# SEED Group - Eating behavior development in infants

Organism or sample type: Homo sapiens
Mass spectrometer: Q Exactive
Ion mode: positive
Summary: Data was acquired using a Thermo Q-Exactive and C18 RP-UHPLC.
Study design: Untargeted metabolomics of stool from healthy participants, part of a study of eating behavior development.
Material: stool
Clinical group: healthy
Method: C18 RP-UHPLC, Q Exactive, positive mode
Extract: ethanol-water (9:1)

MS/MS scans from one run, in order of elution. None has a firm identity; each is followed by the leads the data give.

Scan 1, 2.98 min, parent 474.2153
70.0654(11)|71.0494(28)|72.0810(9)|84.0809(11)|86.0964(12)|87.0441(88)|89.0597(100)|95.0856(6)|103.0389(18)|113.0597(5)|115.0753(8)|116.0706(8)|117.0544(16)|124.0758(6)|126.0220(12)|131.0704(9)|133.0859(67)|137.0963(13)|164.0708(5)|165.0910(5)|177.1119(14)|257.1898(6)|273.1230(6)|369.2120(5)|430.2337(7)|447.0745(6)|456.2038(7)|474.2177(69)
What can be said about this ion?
Ranked ion formulas (unconfirmed): C22H36NO8S+ (score 0.60, explains 94%). Under C22H36NO8S+: fragment formulas: 456.2038 C22H34NO7S+, 257.1898 C18H25O+, 177.1119 C8H17O4+, 165.0910 C10H13O2+, 164.0708 C9H10NO2+, 137.0963 C9H13O+, 131.0704 C6H11O3+, 126.0220 C2H8NO3S+, 124.0758 C7H10NO+, 117.0544 C5H9O3+, 116.0706 C5H10NO2+, 115.0753 C6H11O2+, 113.0597 C6H9O2+, 103.0389 C4H7O3+, 95.0856 C7H11+, 89.0597 C4H9O2+, 87.0441 C4H7O2+, 86.0964 C5H12N+, 84.0809 C5H10N+, 72.0810 C4H10N+, 71.0494 C4H7O+, 70.0654 C4H8N+. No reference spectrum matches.

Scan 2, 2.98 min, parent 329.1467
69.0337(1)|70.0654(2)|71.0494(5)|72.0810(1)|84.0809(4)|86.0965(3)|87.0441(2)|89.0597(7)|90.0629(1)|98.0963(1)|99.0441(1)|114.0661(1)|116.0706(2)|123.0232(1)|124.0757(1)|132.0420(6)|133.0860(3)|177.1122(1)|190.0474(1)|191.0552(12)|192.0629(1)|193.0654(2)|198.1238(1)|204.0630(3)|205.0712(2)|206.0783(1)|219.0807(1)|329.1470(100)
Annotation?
Likely formula C16H22N2O4 ([M+Na]+, ion C16H22N2NaO4+). A better scan would help confirm this. Confidence 0.71.
Peak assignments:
329.1470 precursor
206.0783 C9H13NNaO3+
205.0712 C9H12NNaO3+•
204.0630 C9H11NNaO3+
193.0654 C14H9O+
192.0629 C8H11NNaO3+
191.0552 C8H10NNaO3+•
190.0474 C8H9NNaO3+
132.0420 C6H7NNaO+
124.0757 C7H10NO+
116.0706 C5H10NO2+
99.0441 C5H7O2+
98.0963 C6H12N+
87.0441 C4H7O2+
86.0965 C5H12N+
84.0809 C5H10N+
72.0810 C4H10N+
71.0494 C4H7O+
70.0654 C4H8N+
69.0337 C4H5O+

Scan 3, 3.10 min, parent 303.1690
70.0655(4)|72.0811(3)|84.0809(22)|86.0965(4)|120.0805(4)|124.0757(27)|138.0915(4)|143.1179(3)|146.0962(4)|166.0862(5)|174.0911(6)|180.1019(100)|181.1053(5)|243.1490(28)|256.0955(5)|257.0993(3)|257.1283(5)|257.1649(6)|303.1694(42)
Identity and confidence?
Best ion formula, uncertain: C17H23N2O3+. Confidence 0.53.
Peak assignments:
303.1694 precursor
257.1649 C16H21N2O+
257.1283 C15H17N2O2+
243.1490 C15H19N2O+
180.1019 C10H14NO2+
174.0911 C11H12NO+
166.0862 C9H12NO2+
138.0915 C8H12NO+
124.0757 C7H10NO+
84.0809 C5H10N+
70.0655 C4H8N+

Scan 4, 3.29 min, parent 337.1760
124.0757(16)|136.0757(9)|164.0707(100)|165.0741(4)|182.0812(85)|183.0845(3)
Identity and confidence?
Best ion formula, uncertain: C17H25N2O5+. This ion alone may not settle the call. Confidence 0.82.
Peak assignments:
182.0812 C9H12NO3+
164.0707 C9H10NO2+
136.0757 C8H10NO+
124.0757 C7H10NO+

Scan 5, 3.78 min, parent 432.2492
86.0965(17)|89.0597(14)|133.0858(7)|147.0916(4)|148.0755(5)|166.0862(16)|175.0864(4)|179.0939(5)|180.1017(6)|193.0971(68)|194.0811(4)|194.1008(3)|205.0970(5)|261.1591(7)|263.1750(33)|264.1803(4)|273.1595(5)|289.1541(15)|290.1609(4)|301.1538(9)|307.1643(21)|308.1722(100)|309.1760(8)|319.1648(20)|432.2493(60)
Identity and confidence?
Ranked ion formulas (unconfirmed): C23H34N3O5+ (score 0.85, explains 96%). Top candidate: [M+H]+ of C23H33N3O5. Under C23H34N3O5+: peaks explained: 319.1648 C17H23N2O4+, 307.1643 C16H23N2O4+, 301.1538 C17H21N2O3+, 289.1541 C16H21N2O3+, 273.1595 C16H21N2O2+, 263.1750 C15H23N2O2+, 261.1591 C15H21N2O2+, 205.0970 C11H13N2O2+, 193.0971 C10H13N2O2+, 180.1017 C10H14NO2+, 175.0864 C10H11N2O+, 166.0862 C9H12NO2+, 148.0755 C9H10NO+, 86.0965 C5H12N+. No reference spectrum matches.

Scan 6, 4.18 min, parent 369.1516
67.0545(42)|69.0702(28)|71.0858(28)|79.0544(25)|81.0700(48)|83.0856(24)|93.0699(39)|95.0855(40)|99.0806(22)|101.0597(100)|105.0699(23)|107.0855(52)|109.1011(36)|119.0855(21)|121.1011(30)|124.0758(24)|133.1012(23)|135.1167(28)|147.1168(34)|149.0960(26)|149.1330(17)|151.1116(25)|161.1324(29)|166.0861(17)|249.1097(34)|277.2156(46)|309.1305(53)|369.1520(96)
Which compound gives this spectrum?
Best ion formula, uncertain: C16H26NaO8+. Confidence 0.63.
Peak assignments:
369.1520 precursor
309.1305 C14H22NaO6+
249.1097 C12H18NaO4+
161.1324 C12H17+
151.1116 C10H15O+
149.1330 C11H17+
149.0960 C10H13O+
147.1168 C11H15+
135.1167 C10H15+
121.1011 C9H13+
119.0855 C9H11+
109.1011 C8H13+
107.0855 C8H11+
105.0699 C8H9+
101.0597 C5H9O2+
99.0806 C6H11O+
95.0855 C7H11+
93.0699 C7H9+
83.0856 C6H11+
81.0700 C6H9+
79.0544 C6H7+
71.0858 C5H11+
69.0702 C5H9+
67.0545 C5H7+

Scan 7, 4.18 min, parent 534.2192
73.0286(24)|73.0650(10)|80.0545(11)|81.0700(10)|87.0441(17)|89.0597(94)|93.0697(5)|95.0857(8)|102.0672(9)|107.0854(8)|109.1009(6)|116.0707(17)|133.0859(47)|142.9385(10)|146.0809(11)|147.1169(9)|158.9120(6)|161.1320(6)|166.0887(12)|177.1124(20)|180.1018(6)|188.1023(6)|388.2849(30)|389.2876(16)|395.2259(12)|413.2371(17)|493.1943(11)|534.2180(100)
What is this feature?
Small ions: 161.1320 C12H17+, 147.1169 C11H15+, 146.0809 C6H12NO3+, 116.0707 C5H10NO2+, 109.1009 C8H13+, 107.0854 C8H11+, 95.0857 C7H11+, 93.0697 C7H9+, 89.0597 C4H9O2+, 87.0441 C4H7O2+, 81.0700 C6H9+, 73.0650 C4H9O+, 73.0286 C3H5O2+. Possible markers: 89.0597 (polyethylene glycol unit). No formula scored well. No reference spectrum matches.

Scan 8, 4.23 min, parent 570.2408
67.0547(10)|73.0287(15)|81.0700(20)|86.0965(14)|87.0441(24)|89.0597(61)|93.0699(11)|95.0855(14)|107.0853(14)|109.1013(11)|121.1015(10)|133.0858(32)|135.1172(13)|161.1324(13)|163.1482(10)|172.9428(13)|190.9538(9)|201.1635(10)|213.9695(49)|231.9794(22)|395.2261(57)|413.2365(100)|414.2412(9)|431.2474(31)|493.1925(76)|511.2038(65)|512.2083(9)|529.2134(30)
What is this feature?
Small ions: 163.1482 C12H19+, 161.1324 C12H17+, 135.1172 C10H15+, 121.1015 C9H13+, 109.1013 C8H13+, 107.0853 C8H11+, 95.0855 C7H11+, 93.0699 C7H9+, 89.0597 C4H9O2+, 87.0441 C4H7O2+, 86.0965 C5H12N+, 81.0700 C6H9+, 73.0287 C3H5O2+, 67.0547 C5H7+. Possible markers: 89.0597 (polyethylene glycol unit). No formula scored well. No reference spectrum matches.

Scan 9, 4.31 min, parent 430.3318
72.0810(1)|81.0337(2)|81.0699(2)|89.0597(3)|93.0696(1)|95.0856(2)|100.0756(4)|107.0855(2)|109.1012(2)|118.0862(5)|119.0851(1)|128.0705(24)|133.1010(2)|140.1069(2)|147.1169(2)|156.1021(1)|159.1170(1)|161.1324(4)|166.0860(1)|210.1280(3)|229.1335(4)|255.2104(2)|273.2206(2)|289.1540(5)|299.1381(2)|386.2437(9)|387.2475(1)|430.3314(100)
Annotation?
Best ion formula, uncertain: C27H44NO3+. Confidence 0.77.
Peak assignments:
430.3314 precursor
273.2206 C19H29O+
255.2104 C19H27+
210.1280 C15H16N+
166.0860 C9H12NO2+
161.1324 C12H17+
159.1170 C12H15+
156.1021 C8H14NO2+
147.1169 C11H15+
140.1069 C8H14NO+
128.0705 C6H10NO2+
119.0851 C9H11+
118.0862 C5H12NO2+
109.1012 C8H13+
107.0855 C8H11+
100.0756 C5H10NO+
95.0856 C7H11+
93.0696 C7H9+
81.0699 C6H9+
81.0337 C5H5O+
72.0810 C4H10N+

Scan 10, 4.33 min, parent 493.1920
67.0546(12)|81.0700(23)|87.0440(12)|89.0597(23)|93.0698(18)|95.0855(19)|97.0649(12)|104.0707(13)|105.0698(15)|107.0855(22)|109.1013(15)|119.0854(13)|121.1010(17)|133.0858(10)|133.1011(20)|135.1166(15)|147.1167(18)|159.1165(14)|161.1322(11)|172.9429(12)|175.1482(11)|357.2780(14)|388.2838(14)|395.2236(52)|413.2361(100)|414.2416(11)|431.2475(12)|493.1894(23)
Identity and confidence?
Precursor loses SO3 to 413.2361. Small ions: 161.1322 C12H17+, 159.1165 C12H15+, 147.1167 C11H15+, 135.1166 C10H15+, 121.1010 C9H13+, 119.0854 C9H11+, 109.1013 C8H13+, 107.0855 C8H11+, 105.0698 C8H9+, 104.0707 C4H10NO2+, 97.0649 C6H9O+, 95.0855 C7H11+, 93.0698 C7H9+, 89.0597 C4H9O2+, 87.0440 C4H7O2+, 81.0700 C6H9+, 67.0546 C5H7+. Possible markers: 89.0597 (polyethylene glycol unit). No formula scored well. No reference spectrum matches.

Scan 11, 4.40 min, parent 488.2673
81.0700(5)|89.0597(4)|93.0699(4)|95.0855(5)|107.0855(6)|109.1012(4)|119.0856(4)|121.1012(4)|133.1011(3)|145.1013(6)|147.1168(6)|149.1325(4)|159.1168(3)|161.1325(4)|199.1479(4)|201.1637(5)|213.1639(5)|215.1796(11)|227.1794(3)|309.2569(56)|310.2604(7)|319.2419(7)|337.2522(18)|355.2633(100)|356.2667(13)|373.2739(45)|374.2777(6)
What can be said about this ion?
Likely formula C24H38O7S ([M+NH4]+, ion C24H42NO7S+).

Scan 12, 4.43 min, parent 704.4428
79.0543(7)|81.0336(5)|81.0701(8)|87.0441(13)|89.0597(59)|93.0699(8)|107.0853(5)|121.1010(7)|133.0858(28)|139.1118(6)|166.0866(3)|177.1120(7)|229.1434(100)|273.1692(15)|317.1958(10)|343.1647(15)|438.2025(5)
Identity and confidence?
Likely formula C32H62O15 ([M+NH4]+, ion C32H66NO15+). Confidence 0.90.
Peak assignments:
317.1958 C16H29O6+
273.1692 C14H25O5+
229.1434 C12H21O4+
177.1120 C8H17O4+
139.1118 C9H15O+
121.1010 C9H13+
107.0853 C8H11+
93.0699 C7H9+
89.0597 C4H9O2+
87.0441 C4H7O2+
81.0701 C6H9+
81.0336 C5H5O+
79.0543 C6H7+
Chance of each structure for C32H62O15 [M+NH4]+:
O=C(O)CCCCCCCCC(=O)OCCOCCOCCOCCOCCOCCOCCOCCOCCOCCOCCO (in silico) 0.12
O=C(CCCCCCCCC(=O)OCCOCCOCCOCCOCCOCCO)OCCOCCOCCOCCOCCO (in silico) 0.04
not listed 0.84

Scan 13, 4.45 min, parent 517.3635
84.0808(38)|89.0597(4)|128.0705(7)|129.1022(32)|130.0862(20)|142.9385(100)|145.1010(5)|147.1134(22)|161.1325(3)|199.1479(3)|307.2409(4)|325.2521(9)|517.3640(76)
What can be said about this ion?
Best ion formula, uncertain: C30H49N2O5+. Confidence 0.68.
Peak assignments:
517.3640 precursor
325.2521 C23H33O+
147.1134 C6H15N2O2+
145.1010 C11H13+
130.0862 C6H12NO2+
129.1022 C6H13N2O+
128.0705 C6H10NO2+
84.0808 C5H10N+
Chance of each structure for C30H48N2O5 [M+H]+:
CC(CCC(=O)NC(CCCCN)C(=O)O)C1CCC2C3CCC4CC(=O)CCC4(C)C3CC(=O)C12C (in silico) 0.10
CC(CCC(=O)NC(CCCCN)C(=O)O)C1CCC2C3C(=O)CC4CCCCC4(C)C3CC(=O)C12C (in silico) 0.04
not listed 0.86

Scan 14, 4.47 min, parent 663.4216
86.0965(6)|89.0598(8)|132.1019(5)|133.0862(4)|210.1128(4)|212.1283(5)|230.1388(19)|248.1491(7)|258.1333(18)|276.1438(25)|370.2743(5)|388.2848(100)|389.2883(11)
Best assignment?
Small ions: 89.0598 C4H9O2+, 86.0965 C5H12N+. Ranked ion formulas (unconfirmed): C36H59N2O9+ (score 0.29, explains 100%). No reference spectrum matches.

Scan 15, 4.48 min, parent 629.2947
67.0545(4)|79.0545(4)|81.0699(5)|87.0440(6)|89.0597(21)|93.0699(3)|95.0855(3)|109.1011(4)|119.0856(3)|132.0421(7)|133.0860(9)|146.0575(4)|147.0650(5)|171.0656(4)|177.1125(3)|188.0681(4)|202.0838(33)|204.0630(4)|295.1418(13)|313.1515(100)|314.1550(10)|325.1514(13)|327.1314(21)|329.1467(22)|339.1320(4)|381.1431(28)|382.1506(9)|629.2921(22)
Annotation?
Likely formula C33H42N4O7 ([M+Na]+, ion C33H42N4NaO7+). Confidence 0.79.
Peak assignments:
629.2921 precursor
339.1320 C17H20N2NaO4+
295.1418 C16H20N2NaO2+
202.0838 C10H13NNaO2+
132.0421 C6H7NNaO+
87.0440 C4H7O2+
81.0699 C6H9+
